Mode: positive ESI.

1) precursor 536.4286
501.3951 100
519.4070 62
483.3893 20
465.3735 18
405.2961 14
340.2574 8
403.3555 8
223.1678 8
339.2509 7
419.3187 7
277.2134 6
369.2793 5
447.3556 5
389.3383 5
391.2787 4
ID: C32H58NO5+; most likely C32H54O5 as [M+NH4]+. No structure assigned. Confidence 0.76. Elutes at 1.3 min.
Annotated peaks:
  403.3555 C27H47O2+ (loss of C5H11NO3)
  465.3735 C32H49O2+ (loss of H9NO3)
  501.3951 C32H53O4+ (loss of H2O + NH3)
  519.4070 C32H55O5+ (loss of NH3)

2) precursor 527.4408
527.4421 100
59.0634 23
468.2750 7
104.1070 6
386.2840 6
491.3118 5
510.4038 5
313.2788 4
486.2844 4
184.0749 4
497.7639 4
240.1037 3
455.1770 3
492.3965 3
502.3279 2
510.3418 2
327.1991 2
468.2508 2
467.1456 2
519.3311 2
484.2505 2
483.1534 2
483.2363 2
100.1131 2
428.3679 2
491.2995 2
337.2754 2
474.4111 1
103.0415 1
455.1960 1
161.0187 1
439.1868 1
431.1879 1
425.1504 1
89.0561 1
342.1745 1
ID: Low-mass fragments fit 104.1070 C5H14NO+, 100.1131 C6H14N+. Commonly read as 104.1070 (choline), though other structures fit. Elutes at 1.5 min.

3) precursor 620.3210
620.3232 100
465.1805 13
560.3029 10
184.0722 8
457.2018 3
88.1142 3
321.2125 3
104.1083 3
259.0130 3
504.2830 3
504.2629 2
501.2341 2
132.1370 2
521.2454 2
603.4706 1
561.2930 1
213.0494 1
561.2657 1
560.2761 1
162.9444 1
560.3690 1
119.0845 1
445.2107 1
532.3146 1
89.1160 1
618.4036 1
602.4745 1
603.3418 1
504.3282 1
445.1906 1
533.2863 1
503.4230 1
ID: Neutral losses: C2H4O2 to 560.3029. Low-mass fragments fit 104.1083 C5H14NO+. Commonly read as 104.1083 (choline), though other structures fit. Elutes at 2.0 min.

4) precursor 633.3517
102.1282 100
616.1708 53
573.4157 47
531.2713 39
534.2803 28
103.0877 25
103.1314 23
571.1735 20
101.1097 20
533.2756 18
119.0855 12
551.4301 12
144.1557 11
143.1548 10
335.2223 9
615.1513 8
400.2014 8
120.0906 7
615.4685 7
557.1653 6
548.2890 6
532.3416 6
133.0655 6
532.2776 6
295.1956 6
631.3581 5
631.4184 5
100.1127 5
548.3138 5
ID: Low-mass fragments fit 143.1548 C8H19N2+, 119.0855 C9H11+, 103.0877 C4H11N2O+, 102.1282 C6H16N+, 100.1127 C6H14N+. Elutes at 2.1 min.

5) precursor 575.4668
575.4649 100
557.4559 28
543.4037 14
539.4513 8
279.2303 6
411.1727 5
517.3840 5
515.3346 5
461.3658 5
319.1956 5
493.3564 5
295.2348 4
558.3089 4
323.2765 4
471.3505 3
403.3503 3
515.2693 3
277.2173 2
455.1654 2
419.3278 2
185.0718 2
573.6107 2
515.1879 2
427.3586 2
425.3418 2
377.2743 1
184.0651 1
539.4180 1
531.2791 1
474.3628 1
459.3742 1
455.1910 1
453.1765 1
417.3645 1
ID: Best ion formula, uncertain: C36H63O5+. Elutes at 2.2 min.

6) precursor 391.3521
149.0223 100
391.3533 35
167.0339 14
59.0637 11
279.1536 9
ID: Composition C21H47N2O4+; not identified further. This ion alone may not settle the call. Elutes at 2.2 min.

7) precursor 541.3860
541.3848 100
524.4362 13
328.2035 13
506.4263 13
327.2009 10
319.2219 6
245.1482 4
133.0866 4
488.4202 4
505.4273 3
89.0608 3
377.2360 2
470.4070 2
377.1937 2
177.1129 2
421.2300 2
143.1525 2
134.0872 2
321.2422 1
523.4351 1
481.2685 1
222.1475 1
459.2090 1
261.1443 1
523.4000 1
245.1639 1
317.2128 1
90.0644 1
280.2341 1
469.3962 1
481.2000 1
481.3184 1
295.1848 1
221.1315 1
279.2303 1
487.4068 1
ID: Low-mass fragments fit 133.0866 C6H13O3+, 89.0608 C4H9O2+. Commonly read as 133.0866 (polyethylene glycol unit), 89.0608 (polyethylene glycol unit), though other structures fit. Elutes at 2.2 min.

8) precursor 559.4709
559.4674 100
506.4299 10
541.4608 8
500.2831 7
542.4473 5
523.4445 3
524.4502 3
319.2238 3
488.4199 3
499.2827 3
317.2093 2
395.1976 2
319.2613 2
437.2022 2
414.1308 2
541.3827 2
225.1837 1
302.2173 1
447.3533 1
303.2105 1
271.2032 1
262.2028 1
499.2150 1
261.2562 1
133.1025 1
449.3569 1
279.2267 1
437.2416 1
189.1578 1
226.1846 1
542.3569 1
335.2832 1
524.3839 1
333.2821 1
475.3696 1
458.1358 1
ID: Neutral losses: NH3 to 542.4473, H2O to 541.4608. Low-mass fragments fit 133.1025 C10H13+. Elutes at 2.3 min.

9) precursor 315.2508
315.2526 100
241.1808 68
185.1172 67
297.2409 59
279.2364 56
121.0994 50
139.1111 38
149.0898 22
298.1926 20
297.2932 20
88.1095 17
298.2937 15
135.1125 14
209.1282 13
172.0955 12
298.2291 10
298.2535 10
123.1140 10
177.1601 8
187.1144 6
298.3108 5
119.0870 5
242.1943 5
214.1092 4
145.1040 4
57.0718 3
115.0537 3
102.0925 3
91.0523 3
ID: Best ion formula, uncertain: C18H35O4+. Elutes at 2.4 min.

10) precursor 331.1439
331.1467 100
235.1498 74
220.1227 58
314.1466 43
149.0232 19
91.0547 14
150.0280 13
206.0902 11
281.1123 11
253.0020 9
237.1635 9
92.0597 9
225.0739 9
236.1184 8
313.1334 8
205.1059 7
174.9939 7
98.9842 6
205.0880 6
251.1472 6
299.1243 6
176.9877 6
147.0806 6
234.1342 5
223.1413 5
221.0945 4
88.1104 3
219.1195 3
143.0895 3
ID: Neutral losses: H2O to 313.1334. Low-mass fragments fit 91.0547 C7H7+. Commonly read as 91.0547 (benzyl or tropylium), though other structures fit. Elutes at 2.4 min.

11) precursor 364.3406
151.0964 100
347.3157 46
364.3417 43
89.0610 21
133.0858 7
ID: Likely 2-[2-(2-tetradecoxyethoxy)ethoxy]ethanol, CCCCCCCCCCCCCCOCCOCCOCCO or a close isomer (C20H42O4, [M+NH4]+). Confidence 0.72. Elutes at 2.7 min.
Annotated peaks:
  151.0964 C6H15O4+
  347.3157 C20H43O4+ (loss of NH3)
  364.3417 C20H46NO4+ precursor
Structure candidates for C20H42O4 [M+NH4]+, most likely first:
  2-[2-(2-tetradecoxyethoxy)ethoxy]ethanol, CCCCCCCCCCCCCCOCCOCCOCCO, p=0.72
  not listed, p=0.28

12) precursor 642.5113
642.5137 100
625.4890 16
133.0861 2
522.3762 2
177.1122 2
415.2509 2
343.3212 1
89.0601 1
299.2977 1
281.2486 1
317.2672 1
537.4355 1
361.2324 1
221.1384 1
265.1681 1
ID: Tentatively CCCCCCCCCCCCCCCOCCOCCOCCOCCOCCOCCOCCOCCOCCO or a related isomer (C33H68O10, [M+NH4]+). Class: Organooxygen compounds. Confidence 0.59. Elutes at 2.9 min.
Annotated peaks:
  89.0601 C4H9O2+
  133.0861 C6H13O3+
  177.1122 C8H17O4+
  221.1384 C10H21O5+
  281.2486 C18H33O2+
  317.2672 C18H37O4+
  343.3212 C21H43O3+
  537.4355 C29H61O8+ (loss of C4H11NO2)
  625.4890 C33H69O10+ (loss of NH3)
  642.5137 C33H72NO10+ precursor
Structure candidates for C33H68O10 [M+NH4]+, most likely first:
  CCCCCCCCCCCCCCCOCCOCCOCCOCCOCCOCCOCCOCCOCCO, p=0.59
  not listed, p=0.41

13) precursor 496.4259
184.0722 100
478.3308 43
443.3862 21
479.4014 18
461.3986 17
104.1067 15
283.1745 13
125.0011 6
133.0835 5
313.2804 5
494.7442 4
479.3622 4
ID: Neutral losses: NH3 to 479.4014. Low-mass fragments fit 104.1067 C5H14NO+. Elutes at 2.9 min.

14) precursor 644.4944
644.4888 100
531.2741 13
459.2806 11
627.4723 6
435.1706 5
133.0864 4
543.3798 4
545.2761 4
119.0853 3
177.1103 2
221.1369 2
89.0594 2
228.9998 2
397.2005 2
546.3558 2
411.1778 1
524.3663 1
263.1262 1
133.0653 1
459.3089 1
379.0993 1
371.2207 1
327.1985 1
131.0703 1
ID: Neutral losses: NH3 to 627.4723. Low-mass fragments fit 119.0853 C9H11+, 89.0594 C4H9O2+. Elutes at 2.9 min.

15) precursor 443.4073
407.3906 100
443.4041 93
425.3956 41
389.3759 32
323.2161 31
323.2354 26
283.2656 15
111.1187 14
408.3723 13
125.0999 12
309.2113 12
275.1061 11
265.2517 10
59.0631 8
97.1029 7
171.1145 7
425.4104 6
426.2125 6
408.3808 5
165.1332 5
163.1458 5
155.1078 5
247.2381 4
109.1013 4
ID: Neutral losses: H2O + NH3 to 408.3723, 3 H2O to 389.3759. Elutes at 3.0 min.

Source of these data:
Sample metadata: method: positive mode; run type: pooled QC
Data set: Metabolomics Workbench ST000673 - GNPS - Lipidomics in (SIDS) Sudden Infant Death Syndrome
